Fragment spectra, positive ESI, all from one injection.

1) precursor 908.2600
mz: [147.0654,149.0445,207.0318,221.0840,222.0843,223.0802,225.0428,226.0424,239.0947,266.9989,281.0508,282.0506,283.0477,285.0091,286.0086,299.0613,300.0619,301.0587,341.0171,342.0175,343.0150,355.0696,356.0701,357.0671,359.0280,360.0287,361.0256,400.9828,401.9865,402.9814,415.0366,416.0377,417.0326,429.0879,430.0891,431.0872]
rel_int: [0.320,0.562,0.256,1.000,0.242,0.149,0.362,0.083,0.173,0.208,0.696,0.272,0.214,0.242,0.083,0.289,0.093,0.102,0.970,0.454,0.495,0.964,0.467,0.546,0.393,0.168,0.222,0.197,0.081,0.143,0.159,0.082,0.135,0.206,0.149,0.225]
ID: Small ions: 149.0445 C5H9O5+, 147.0654 C6H11O4+. Retention 1446 s.

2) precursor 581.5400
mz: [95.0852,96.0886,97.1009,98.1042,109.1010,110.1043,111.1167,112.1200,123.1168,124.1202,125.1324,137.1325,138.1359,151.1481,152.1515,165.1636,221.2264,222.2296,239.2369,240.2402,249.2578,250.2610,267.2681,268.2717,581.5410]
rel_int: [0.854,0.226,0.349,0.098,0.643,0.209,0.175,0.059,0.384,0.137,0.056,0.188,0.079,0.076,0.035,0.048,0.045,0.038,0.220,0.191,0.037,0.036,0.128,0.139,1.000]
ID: Best ion formula, uncertain: C37H71O4+. The selected precursor is its M+2 isotope peak. Retention 1450 s.

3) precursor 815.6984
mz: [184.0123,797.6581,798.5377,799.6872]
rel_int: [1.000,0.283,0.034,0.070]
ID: Best ion formula, uncertain: C47H96N2O6P+. Retention 1455 s.

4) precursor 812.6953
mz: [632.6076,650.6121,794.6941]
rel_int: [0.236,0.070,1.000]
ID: Best ion formula, uncertain: C48H94NO8+. This scan alone may not settle the call. Retention 1459 s.

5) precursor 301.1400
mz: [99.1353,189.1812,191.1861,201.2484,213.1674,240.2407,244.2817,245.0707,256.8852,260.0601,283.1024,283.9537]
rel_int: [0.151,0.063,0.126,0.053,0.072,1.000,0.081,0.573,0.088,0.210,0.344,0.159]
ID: Best ion formula, uncertain: C16H22NaO4+. This scan alone may not settle the call. Retention 1463 s.

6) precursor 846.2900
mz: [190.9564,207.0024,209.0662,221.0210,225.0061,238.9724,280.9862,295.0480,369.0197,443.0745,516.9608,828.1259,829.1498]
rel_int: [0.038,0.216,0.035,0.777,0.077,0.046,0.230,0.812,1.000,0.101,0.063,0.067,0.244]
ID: Likely siloxane background ion. This scan alone may not settle the call. Retention 1467 s.

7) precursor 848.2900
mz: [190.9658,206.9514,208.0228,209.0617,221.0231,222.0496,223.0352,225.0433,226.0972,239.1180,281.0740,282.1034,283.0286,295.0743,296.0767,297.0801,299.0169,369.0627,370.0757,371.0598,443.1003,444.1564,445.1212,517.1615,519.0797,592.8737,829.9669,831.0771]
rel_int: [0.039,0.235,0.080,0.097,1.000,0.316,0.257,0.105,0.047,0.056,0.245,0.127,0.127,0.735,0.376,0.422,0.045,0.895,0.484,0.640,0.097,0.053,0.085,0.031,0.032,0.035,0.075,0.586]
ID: Likely siloxane background ion. This scan alone may not settle the call. Retention 1467 s.

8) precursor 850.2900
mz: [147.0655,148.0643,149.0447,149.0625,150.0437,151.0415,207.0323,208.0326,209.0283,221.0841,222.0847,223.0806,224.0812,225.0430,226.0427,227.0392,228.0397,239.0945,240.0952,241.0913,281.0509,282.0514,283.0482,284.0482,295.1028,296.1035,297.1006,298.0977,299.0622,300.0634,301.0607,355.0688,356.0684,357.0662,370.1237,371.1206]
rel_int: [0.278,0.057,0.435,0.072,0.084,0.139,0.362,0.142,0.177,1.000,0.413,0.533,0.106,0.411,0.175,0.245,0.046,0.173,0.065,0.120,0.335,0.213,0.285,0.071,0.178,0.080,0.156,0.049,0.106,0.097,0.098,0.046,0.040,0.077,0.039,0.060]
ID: Small ions: 149.0447 C5H9O5+, 147.0655 C6H11O4+. Retention 1467 s.

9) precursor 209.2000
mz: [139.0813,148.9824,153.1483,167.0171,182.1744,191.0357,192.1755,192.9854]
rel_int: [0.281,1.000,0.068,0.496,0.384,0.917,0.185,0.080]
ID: Best ion formula, uncertain: C13H25N2+. This scan alone may not settle the call. Much of the strong signal is not assigned to this ion. Retention 1471 s.

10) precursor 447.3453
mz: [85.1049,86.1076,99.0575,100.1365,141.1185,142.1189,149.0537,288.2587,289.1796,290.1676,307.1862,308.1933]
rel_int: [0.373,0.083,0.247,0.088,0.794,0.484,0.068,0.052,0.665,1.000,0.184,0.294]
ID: Best ion formula, uncertain: C28H47O4+. Much of the strong signal is not assigned to this ion. Retention 1474 s.

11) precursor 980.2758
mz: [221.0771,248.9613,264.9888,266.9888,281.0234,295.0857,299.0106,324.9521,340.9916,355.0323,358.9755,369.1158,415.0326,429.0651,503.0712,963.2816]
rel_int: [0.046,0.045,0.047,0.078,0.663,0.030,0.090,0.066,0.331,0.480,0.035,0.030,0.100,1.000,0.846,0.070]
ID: Likely siloxane background ion. This scan alone may not settle the call. Retention 1476 s.

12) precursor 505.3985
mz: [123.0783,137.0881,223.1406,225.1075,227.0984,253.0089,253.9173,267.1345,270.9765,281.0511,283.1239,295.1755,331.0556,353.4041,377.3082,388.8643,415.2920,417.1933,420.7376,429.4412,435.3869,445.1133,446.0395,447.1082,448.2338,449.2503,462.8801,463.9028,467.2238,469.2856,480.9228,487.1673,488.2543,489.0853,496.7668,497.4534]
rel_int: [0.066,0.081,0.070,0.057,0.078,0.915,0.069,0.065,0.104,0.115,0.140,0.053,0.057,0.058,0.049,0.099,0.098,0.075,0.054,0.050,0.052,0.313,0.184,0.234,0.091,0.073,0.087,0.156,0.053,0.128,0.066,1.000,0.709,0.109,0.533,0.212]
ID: Best ion formula, uncertain: C30H53N2O4+. This scan alone may not settle the call. Much of the strong signal is not assigned to this ion. Retention 1496 s.

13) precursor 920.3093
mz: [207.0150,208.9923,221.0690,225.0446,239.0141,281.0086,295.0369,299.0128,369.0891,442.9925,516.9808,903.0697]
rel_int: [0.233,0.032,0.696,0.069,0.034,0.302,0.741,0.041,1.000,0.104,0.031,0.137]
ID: Likely siloxane background ion. This scan alone may not settle the call. Retention 1497 s.

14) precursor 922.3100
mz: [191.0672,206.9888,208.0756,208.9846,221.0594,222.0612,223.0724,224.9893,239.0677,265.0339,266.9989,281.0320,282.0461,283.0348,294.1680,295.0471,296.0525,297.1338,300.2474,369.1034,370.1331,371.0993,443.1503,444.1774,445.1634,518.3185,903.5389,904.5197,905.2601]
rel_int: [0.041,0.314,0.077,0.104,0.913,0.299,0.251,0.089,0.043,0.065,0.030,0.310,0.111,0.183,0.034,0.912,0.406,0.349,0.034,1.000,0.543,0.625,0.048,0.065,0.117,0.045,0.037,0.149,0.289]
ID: Likely siloxane background ion. This scan alone may not settle the call. Retention 1498 s.

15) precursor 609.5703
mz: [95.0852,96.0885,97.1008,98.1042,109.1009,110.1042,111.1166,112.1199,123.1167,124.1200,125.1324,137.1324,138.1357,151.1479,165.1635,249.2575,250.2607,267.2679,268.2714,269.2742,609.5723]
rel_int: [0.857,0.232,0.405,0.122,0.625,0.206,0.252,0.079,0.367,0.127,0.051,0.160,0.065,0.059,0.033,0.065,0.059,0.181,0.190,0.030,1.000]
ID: Formula candidates: C41H73N2O+ 0.34. Small ions: 151.1479 C11H19+, 137.1324 C10H17+, 125.1324 C9H17+, 123.1167 C9H15+, 111.1166 C8H15+, 109.1009 C8H13+, 97.1008 C7H13+, 95.0852 C7H11+. Retention 1499 s.

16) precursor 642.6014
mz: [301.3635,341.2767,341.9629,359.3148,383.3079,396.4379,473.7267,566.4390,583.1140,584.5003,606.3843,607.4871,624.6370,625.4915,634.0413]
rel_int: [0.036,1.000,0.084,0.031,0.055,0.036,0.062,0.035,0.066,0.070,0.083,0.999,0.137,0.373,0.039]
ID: Best ion formula, uncertain: C39H80NO5+. Retention 1500 s.

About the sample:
Acquired on: LTQ Velos ETD
This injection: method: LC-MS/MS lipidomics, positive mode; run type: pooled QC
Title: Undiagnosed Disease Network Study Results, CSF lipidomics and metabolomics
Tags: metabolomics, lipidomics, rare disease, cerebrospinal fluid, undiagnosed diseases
